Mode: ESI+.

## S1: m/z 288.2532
MZ=228.2318|INT=100.0[C14H30NO+ loss of C2H4O2] MZ=229.2343|INT=22.4 MZ=269.0747|INT=19.2 MZ=253.0450|INT=13.2 MZ=129.1006|INT=12.0 MZ=103.0538|INT=10.0[C8H7+] MZ=144.0783|INT=9.3 MZ=254.0510|INT=8.9 MZ=95.0837|INT=7.7[C7H11+] MZ=100.1105|INT=7.4[C6H14N+] MZ=111.1160|INT=7.1[C8H15+] MZ=226.0299|INT=7.1 MZ=105.0694|INT=6.9[C8H9+] MZ=115.9607|INT=6.8
What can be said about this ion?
Tentative composition C16H34NO3+. A better scan would help confirm this. (p = 0.66). Eluted at 8.1 min.

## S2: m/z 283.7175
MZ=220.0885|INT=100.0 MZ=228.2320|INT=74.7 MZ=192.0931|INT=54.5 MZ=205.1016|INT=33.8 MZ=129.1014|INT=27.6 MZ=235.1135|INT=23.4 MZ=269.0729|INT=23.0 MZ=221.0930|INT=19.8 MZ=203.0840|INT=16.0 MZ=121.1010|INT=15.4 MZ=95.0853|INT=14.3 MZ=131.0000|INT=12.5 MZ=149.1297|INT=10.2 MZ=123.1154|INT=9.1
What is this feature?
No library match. No formula scored well. Eluted at 8.1 min.

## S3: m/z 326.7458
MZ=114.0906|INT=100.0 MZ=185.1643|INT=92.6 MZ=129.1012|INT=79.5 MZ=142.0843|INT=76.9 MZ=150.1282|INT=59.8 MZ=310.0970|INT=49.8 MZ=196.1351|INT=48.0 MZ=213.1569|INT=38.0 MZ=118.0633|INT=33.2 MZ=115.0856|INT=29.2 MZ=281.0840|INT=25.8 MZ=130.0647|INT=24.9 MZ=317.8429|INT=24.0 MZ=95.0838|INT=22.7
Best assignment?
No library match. No formula scored well. By mass alone: 115.0856 C5H11N2O+. Eluted at 8.1 min.

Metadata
Source: Photorhabdus or Xenorhabdus
Acquired on: impact
Preparation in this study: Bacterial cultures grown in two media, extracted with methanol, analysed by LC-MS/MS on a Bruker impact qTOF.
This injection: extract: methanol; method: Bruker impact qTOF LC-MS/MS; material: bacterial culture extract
Data set: PhotoXeno Thai screen
